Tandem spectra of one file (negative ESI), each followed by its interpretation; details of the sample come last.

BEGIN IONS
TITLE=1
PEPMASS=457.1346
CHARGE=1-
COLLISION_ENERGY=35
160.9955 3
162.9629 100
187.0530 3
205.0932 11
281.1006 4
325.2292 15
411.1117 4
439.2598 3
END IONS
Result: The ion is C20H25O12-. This scan alone may not settle the call. Some main peaks are unassigned, so the spectrum may be mixed. Observed at 36.2 min.

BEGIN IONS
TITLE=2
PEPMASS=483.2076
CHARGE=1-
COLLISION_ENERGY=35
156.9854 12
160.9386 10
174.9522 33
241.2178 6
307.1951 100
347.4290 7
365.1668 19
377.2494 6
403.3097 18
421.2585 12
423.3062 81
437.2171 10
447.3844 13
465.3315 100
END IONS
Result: Best ion formula, uncertain: C20H35O13-. This scan alone may not settle the call. Some main peaks are unassigned, so the spectrum may be mixed. Observed at 36.2 min.

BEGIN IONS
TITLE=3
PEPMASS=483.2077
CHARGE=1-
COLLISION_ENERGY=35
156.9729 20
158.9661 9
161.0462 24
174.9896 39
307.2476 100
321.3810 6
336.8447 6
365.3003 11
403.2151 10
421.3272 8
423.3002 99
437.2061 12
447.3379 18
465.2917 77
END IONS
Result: Best ion formula, uncertain: C20H35O13-. Some main peaks are unassigned, so the spectrum may be mixed. Observed at 36.3 min.

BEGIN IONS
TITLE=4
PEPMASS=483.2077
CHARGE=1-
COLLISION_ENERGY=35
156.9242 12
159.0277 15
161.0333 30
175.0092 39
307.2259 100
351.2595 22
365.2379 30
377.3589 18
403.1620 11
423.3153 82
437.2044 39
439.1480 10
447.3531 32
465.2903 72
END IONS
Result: Best ion formula, uncertain: C20H35O13-. Some main peaks are unassigned, so the spectrum may be mixed. Observed at 36.4 min.

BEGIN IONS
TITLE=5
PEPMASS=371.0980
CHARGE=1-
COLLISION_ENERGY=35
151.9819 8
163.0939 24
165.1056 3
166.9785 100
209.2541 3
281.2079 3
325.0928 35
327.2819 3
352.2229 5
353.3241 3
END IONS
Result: Best ion formula, uncertain: C16H19O10-. This ion alone may not settle the call. Some main peaks are unassigned, so the spectrum may be mixed. Observed at 36.2 min.

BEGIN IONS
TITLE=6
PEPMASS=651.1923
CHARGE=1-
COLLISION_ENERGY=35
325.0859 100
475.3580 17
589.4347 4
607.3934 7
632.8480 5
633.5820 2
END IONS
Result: Best ion formula, uncertain: C30H35O16-. This scan alone may not settle the call. Observed at 36.2 min.
Peaks:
- m/z 325.0859 C22H13O3-

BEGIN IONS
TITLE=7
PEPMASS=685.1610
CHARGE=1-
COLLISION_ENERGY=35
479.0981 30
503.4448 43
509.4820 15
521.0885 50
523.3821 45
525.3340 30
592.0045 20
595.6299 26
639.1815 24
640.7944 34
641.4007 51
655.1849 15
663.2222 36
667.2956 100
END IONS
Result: Best ion formula, uncertain: C29H33O19-. Some main peaks are unassigned, so the spectrum may be mixed. Observed at 36.5 min.

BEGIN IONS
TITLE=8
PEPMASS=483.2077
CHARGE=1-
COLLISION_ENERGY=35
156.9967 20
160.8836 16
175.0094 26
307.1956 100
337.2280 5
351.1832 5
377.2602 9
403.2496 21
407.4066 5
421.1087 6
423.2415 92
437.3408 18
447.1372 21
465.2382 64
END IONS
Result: Best ion formula, uncertain: C20H35O13-. This scan alone may not settle the call. Some main peaks are unassigned, so the spectrum may be mixed. Observed at 36.2 min.

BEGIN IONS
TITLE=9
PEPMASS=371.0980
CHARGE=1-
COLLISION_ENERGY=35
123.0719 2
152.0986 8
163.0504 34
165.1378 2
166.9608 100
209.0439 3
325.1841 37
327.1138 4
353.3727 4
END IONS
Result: Best ion formula, uncertain: C16H19O10-. This ion alone may not settle the call. Some main peaks are unassigned, so the spectrum may be mixed. Observed at 36.1 min.

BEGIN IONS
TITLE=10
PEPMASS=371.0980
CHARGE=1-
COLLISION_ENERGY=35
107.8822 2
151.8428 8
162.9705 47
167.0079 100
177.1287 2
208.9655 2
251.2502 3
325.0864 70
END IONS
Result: Best ion formula, uncertain: C16H19O10-. This ion alone may not settle the call. Some main peaks are unassigned, so the spectrum may be mixed. Observed at 36.2 min.

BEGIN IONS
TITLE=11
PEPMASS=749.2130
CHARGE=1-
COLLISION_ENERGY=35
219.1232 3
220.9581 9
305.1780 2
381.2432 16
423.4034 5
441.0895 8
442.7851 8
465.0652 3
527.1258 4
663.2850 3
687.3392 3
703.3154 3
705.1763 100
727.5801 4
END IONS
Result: Formula candidates: C25H42N4O20P- 0.61; C44H33N2O10- 0.31. The first would be C25H43N4O20P as [M-H]-. Observed at 36.3 min.

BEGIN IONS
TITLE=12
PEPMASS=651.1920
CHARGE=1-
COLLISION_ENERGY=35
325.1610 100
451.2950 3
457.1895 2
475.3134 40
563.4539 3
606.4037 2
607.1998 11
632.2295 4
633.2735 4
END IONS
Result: Best ion formula, uncertain: C30H35O16-. This scan alone may not settle the call. Observed at 36.3 min.
Peaks:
- m/z 325.1610 C24H21O-

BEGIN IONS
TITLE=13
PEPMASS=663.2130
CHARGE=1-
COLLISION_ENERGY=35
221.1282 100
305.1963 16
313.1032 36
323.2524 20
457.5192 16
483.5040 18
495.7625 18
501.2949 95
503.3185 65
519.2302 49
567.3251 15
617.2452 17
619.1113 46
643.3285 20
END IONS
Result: Best ion formula, uncertain: C28H39O18-. This scan alone may not settle the call. Some main peaks are unassigned, so the spectrum may be mixed. Observed at 36.3 min.

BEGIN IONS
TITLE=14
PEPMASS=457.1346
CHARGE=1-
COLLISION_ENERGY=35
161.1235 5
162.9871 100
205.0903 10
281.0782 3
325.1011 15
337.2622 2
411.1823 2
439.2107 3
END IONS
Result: The ion is C20H25O12-. This scan alone may not settle the call. Observed at 36.2 min.

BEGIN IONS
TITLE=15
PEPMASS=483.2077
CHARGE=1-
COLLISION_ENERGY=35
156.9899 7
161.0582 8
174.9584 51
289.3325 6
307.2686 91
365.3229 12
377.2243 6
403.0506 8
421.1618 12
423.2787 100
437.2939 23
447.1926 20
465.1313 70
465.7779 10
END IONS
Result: Best ion formula, uncertain: C20H35O13-. This scan alone may not settle the call. Some main peaks are unassigned, so the spectrum may be mixed. Observed at 36.4 min.

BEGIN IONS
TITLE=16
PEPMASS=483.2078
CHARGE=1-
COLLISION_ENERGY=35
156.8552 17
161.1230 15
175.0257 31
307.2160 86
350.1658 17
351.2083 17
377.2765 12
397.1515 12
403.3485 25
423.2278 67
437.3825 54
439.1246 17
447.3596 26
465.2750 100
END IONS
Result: Best ion formula, uncertain: C20H35O13-. This scan alone may not settle the call. Some main peaks are unassigned, so the spectrum may be mixed. Observed at 36.5 min.

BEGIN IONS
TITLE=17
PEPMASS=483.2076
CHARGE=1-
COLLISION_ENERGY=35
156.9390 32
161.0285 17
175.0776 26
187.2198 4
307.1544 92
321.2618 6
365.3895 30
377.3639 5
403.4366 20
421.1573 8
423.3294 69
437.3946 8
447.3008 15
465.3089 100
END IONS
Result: Best ion formula, uncertain: C20H35O13-. This scan alone may not settle the call. Some main peaks are unassigned, so the spectrum may be mixed. Observed at 36.3 min.

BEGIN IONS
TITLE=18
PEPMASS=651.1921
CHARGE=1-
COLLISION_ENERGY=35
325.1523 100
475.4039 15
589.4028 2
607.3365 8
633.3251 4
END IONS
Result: Best ion formula, uncertain: C30H35O16-. This scan alone may not settle the call. Observed at 36.1 min.

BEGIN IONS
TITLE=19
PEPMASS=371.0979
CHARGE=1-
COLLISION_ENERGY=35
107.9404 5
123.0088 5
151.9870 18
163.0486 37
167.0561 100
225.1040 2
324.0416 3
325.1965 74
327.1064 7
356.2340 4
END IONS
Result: Best ion formula, uncertain: C16H19O10-. This ion alone may not settle the call. Some main peaks are unassigned, so the spectrum may be mixed. Observed at 36.2 min.

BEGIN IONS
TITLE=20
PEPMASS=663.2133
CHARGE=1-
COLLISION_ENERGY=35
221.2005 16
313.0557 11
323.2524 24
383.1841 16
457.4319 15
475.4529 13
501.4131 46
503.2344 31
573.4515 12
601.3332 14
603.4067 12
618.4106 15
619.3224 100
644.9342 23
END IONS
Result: Best ion formula, uncertain: C28H39O18-. This scan alone may not settle the call. Some main peaks are unassigned, so the spectrum may be mixed. Observed at 36.5 min.

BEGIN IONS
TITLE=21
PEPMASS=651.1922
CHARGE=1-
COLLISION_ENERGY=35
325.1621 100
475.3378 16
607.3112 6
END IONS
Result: Best ion formula, uncertain: C30H35O16-. This scan alone may not settle the call. Observed at 36.1 min.

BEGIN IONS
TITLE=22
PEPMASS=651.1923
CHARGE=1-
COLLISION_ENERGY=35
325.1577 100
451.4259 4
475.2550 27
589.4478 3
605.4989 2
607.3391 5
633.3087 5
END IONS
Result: Best ion formula, uncertain: C30H35O16-. This scan alone may not settle the call. Observed at 36.2 min.

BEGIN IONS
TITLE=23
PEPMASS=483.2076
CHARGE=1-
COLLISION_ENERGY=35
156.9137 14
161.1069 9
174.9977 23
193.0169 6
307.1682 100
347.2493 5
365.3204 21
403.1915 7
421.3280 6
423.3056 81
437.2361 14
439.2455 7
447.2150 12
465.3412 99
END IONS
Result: Best ion formula, uncertain: C20H35O13-. This scan alone may not settle the call. Some main peaks are unassigned, so the spectrum may be mixed. Observed at 36.3 min.

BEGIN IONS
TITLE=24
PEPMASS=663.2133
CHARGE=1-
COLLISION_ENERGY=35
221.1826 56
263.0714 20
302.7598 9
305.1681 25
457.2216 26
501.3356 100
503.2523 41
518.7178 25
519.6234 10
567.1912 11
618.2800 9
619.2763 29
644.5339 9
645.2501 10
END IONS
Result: Best ion formula, uncertain: C28H39O18-. Some main peaks are unassigned, so the spectrum may be mixed. Observed at 36.3 min.

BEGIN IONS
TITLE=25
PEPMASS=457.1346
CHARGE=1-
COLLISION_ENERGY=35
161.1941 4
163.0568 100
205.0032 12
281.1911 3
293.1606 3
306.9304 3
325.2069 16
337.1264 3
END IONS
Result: Best ion formula, uncertain: C20H25O12-. Observed at 36.1 min.

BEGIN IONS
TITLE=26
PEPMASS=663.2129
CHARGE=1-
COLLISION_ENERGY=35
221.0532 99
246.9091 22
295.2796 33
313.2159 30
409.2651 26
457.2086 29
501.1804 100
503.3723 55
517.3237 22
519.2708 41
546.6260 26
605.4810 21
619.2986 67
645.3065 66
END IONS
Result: Best ion formula, uncertain: C28H39O18-. Some main peaks are unassigned, so the spectrum may be mixed. Observed at 36.4 min.

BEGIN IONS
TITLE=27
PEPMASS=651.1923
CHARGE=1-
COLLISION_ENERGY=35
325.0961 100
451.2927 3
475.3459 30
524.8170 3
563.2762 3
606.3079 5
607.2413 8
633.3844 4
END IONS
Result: Best ion formula, uncertain: C30H35O16-. Observed at 36.1 min.

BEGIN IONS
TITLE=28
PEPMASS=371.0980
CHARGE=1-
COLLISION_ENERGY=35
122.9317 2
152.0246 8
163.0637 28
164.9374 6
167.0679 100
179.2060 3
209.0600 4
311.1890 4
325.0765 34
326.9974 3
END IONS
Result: Best ion formula, uncertain: C16H19O10-. This ion alone may not settle the call. Some main peaks are unassigned, so the spectrum may be mixed. Observed at 36.1 min.

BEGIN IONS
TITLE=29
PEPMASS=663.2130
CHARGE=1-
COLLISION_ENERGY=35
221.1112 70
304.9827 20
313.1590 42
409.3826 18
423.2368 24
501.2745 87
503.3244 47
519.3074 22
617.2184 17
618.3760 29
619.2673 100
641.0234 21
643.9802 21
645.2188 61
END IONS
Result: Best ion formula, uncertain: C28H39O18-. This scan alone may not settle the call. Some main peaks are unassigned, so the spectrum may be mixed. Observed at 36.4 min.

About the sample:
Listed for the study as a whole: Petroselinum crispum, blank sample
Instrument: LTQ-FT (Thermo Fisher Scientific)
This injection: tissue: root; treatment: cultivation shelf grown; organism: Petroselinum crispum; cultivar: Paramount
Dataset: LC-MS analysis of parsley
Repository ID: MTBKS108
